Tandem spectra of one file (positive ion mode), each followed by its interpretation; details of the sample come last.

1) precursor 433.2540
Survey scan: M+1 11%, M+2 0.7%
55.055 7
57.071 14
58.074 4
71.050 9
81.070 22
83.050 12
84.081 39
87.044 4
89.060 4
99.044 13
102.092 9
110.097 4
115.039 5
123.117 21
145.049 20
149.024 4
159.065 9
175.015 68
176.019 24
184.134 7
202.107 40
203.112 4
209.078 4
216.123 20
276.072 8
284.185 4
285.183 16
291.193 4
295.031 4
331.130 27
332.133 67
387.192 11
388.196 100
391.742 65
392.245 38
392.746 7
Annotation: Best ion formula, uncertain: C20H37N2O8+. Another ion of the same compound would help confirm this. (p = 0.69). RT 0.8 min. Collision energy 40.
Peaks: 388.196 = C18H30NO8+ (C2H7N lost); 387.192 = C18H29NO8+•; 332.133 = C14H22NO8+ (C6H15N lost); 291.193 = C13H27N2O5+ (C7H10O3 lost); 285.183 = C14H25N2O4+ (C6H12O4 lost); 276.072 = C10H14NO8+ (C10H23N lost); 216.123 = C10H18NO4+; 202.107 = C9H16NO4+; 184.134 = C10H18NO2+; 159.065 = C7H11O4+; 149.024 = C8H5O3+; 145.049 = C6H9O4+; 123.117 = C9H15+; 115.039 = C5H7O3+; 110.097 = C7H12N+; 102.092 = C5H12NO+; 99.044 = C5H7O2+; 87.044 = C4H7O2+; 84.081 = C5H10N+; 83.050 = C5H7O+; 81.070 = C6H9+; 71.050 = C4H7O+; 57.071 = C4H9+; 55.055 = C4H7+

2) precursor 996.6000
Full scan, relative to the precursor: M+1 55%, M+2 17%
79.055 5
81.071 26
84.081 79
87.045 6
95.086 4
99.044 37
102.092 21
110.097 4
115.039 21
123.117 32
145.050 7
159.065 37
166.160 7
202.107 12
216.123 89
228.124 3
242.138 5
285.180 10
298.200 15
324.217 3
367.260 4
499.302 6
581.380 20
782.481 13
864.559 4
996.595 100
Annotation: Low-mass fragments fit 166.160 C11H20N+, 123.117 C9H15+, 115.039 C5H7O3+, 87.045 C4H7O2+, 84.081 C5H10N+, 81.071 C6H9+, 79.055 C6H7+. RT 0.8 min. Collision energy 40.

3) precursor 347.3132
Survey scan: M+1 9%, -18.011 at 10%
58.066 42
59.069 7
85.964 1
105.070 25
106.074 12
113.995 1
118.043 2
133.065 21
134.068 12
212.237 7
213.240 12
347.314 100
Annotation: Likely formula C23H40NO ([M]+, ion C23H40NO+). Likely class: Benzene and substituted derivatives. What was isolated is the M+1 isotope of that ion. (p = 0.80). RT 0.8 min. Collision energy 40.

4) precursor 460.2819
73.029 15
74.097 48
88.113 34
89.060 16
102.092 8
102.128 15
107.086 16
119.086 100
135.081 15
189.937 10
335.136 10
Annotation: Best ion formula, uncertain: C25H43KNO4+. Another ion of the same compound would help confirm this. (p = 0.53) The spectrum may be mixed. RT 0.8 min. Collision energy 40.
Peaks: 135.081 = C9H11O+; 119.086 = C9H11+; 107.086 = C8H11+; 102.128 = C6H16N+; 102.092 = C5H12NO+; 88.113 = C5H14N+; 74.097 = C4H12N+; 73.029 = C3H5O2+

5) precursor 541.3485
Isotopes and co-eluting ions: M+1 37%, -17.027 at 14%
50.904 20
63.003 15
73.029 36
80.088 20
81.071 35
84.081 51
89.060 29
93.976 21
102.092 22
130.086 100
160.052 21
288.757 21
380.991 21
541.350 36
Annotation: Candidate ion formulas, none certain: C28H49N2O8+ 0.16. Low-mass fragments fit 89.060 C4H9O2+, 84.081 C5H10N+, 81.071 C6H9+, 73.029 C3H5O2+. RT 0.8 min. Collision energy 40.

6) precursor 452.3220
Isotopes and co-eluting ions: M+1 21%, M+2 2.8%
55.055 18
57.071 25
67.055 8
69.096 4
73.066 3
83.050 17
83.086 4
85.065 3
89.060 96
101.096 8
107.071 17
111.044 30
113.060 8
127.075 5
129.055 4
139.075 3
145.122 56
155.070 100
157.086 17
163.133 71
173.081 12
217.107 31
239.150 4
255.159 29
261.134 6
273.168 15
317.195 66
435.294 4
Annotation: [M+NH4]+ of C22H42O8, probably Bis[2-(2-butoxyethoxy)ethyl] hexandioate, CCCCOCCOCCOC(=O)CCCCC(=O)OCCOCCOCCCC. (p = 0.71). RT 0.8 min. Collision energy 40.
Chance of each structure for C22H42O8 [M+NH4]+: Bis[2-(2-butoxyethoxy)ethyl] hexandioate, CCCCOCCOCCOC(=O)CCCCC(=O)OCCOCCOCCCC (71%); bis[2-(2-butoxyethoxy)ethyl] 2-propylpropanedioate, CCCCOCCOCCOC(=O)C(CCC)C(=O)OCCOCCOCCCC (3%); none of these (26%)
Peaks: 435.294 = C22H43O8+ (NH3 lost); 217.107 = C10H17O5+; 173.081 = C8H13O4+; 163.133 = C8H19O3+ (piece *OCCOCCOCCCC); 157.086 = C8H13O3+; 155.070 = C8H11O3+; 145.122 = C8H17O2+ (piece *CCOCCOCCCC); 127.075 = C7H11O2+; 113.060 = C6H9O2+; 111.044 = C6H7O2+; 107.071 = C4H11O3+; 101.096 = C6H13O+ (piece *CCOCCCC); 89.060 = C4H9O2+; 83.086 = C6H11+; 83.050 = C5H7O+; 67.055 = C5H7+; 57.071 = C4H9+ (piece *CCCC); 55.055 = C4H7+

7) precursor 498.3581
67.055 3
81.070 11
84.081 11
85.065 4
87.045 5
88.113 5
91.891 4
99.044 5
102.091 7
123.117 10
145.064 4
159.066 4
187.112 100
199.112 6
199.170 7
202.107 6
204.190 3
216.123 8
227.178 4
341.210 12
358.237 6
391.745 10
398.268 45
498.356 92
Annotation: Candidate ion formulas, none certain: C31H48NO4+ 0.75. Under C31H48NO4+: main product ions: 398.268 C25H36NO3+, 358.237 C22H32NO3+, 216.123 C10H18NO4+, 202.107 C9H16NO4+, 199.170 C12H23O2+, 199.112 C14H15O+, 187.112 C13H15O+, 159.066 C7H11O4+, 123.117 C9H15+, 102.091 C5H12NO+, 99.044 C5H7O2+, 88.113 C5H14N+, 87.045 C4H7O2+, 85.065 C5H9O+, 84.081 C5H10N+, 81.070 C6H9+. The spectrum may be mixed. RT 0.8 min. Collision energy 40.

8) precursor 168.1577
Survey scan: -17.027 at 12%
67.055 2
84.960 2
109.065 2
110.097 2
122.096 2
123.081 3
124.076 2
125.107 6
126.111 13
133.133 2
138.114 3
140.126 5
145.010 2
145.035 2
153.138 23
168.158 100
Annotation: Best ion formula, uncertain: C10H19N2+. What was isolated is the M+1 isotope of that ion. (p = 0.88). RT 0.8 min. Collision energy 40.

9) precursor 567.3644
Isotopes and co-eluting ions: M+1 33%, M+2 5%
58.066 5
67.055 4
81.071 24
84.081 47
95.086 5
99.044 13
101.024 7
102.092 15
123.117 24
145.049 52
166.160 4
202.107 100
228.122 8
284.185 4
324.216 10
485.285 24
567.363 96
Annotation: Likely formula C30H50N2O8 ([M+H]+, ion C30H51N2O8+). (p = 0.87). RT 0.8 min. Collision energy 40.
Peaks: 567.363 = precursor; 485.285 = C24H41N2O8+ (C6H10 lost); 324.216 = C18H30NO4+; 202.107 = C9H16NO4+; 145.049 = C6H9O4+; 123.117 = C9H15+; 102.092 = C5H12NO+; 101.024 = C4H5O3+; 99.044 = C5H7O2+; 95.086 = C7H11+; 84.081 = C5H10N+; 81.071 = C6H9+; 67.055 = C5H7+; 58.066 = C3H8N+

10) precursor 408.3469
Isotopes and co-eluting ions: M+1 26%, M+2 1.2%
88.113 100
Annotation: Best ion formula, uncertain: C25H46NO3+. (p = 0.77). RT 0.8 min. Collision energy 40.
Peaks: 88.113 = C5H14N+

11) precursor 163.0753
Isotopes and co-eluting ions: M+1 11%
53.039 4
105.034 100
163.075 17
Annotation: Likely formula C10H10O2 ([M+H]+, ion C10H11O2+). (p = 0.82). RT 0.9 min. Collision energy 40.
Chance of each structure for C10H10O2 [M+H]+: Benzoylacetone, CC(=O)CC(=O)c1ccccc1 (33%); Allyl benzoate, C=CCOC(=O)c1ccccc1 (19%); 1-(7-methoxycyclohepta-1,3,4,6-tetraen-1-yl)ethanone, COC1=CC=C=CC=C1C(C)=O (8%); none of these (40%)
Peaks: 163.075 = precursor; 105.034 = C7H5O+ (C3H6O lost)

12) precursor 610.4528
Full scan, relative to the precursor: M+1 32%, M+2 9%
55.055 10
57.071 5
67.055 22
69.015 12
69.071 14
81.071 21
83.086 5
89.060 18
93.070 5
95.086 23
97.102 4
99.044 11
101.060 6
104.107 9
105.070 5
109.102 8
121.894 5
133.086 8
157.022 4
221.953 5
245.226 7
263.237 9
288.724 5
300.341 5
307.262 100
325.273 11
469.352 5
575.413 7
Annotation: Low-mass fragments fit 109.102 C8H13+, 105.070 C8H9+, 104.107 C5H14NO+, 101.060 C5H9O2+, 95.086 C7H11+, 93.070 C7H9+, 89.060 C4H9O2+, 83.086 C6H11+, 81.071 C6H9+, 69.071 C5H9+, 67.055 C5H7+, 57.071 C4H9+, 55.055 C4H7+. RT 0.9 min. Collision energy 40.

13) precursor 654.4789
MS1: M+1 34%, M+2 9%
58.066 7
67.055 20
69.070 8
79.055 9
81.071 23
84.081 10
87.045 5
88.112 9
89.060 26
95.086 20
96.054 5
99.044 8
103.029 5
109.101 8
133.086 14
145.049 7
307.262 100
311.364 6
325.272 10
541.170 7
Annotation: Low-mass fragments fit 109.101 C8H13+, 95.086 C7H11+, 89.060 C4H9O2+, 88.112 C5H14N+, 87.045 C4H7O2+, 84.081 C5H10N+, 81.071 C6H9+, 79.055 C6H7+, 69.070 C5H9+, 67.055 C5H7+, 58.066 C3H8N+. RT 0.9 min. Collision energy 40.

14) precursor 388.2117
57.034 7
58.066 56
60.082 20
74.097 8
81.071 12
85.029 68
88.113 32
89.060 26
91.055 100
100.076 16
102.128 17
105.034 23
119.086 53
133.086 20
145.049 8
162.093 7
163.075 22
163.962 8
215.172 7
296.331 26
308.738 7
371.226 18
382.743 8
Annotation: Best ion formula, uncertain: C22H30NO5+. This spectrum alone may not be enough to confirm it. (p = 0.77) The spectrum may be mixed. RT 0.9 min. Collision energy 40.
Peaks: 163.075 = C10H11O2+; 145.049 = C6H9O4+; 119.086 = C9H11+; 105.034 = C7H5O+; 91.055 = C7H7+; 85.029 = C4H5O2+; 81.071 = C6H9+; 57.034 = C3H5O+

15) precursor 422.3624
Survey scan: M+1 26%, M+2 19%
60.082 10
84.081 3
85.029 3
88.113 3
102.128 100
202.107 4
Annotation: Composition C26H48NO3+; not identified further. Likely class: Fatty Acyls. This scan alone may not settle the call. (p = 0.98). RT 0.9 min. Collision energy 40.
Chance of each structure for C26H48NO3 [M]+: CCC=CCC=CCC=CCCCCCCCCCOC(CC(=O)O)C[N+](C)(C)C (in silico) (12%); none of these (88%)
Peaks: 102.128 = C6H16N+; 60.082 = C3H10N+

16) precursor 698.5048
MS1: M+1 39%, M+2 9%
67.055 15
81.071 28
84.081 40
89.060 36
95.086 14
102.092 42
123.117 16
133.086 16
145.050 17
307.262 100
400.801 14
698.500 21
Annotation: Composition C35H72NO12+; not identified further. This scan alone may not settle the call. (p = 0.91). RT 0.9 min. Collision energy 40.
Peaks: 698.500 = precursor; 145.050 = C6H9O4+; 133.086 = C6H13O3+; 123.117 = C9H15+; 95.086 = C7H11+; 89.060 = C4H9O2+; 81.071 = C6H9+; 67.055 = C5H7+

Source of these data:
Species: Mus musculus
Acquired on: Thermo Q Exactive Plus Orbitrap
Genotype: Fgf21 floxed control (wild type)
Treatment: sham surgery (control)
Time: 3 days post-surgery
Material: heart
Method: positive ion mode, reversed phase C18
Run details: timepoint: 3 Days
Study: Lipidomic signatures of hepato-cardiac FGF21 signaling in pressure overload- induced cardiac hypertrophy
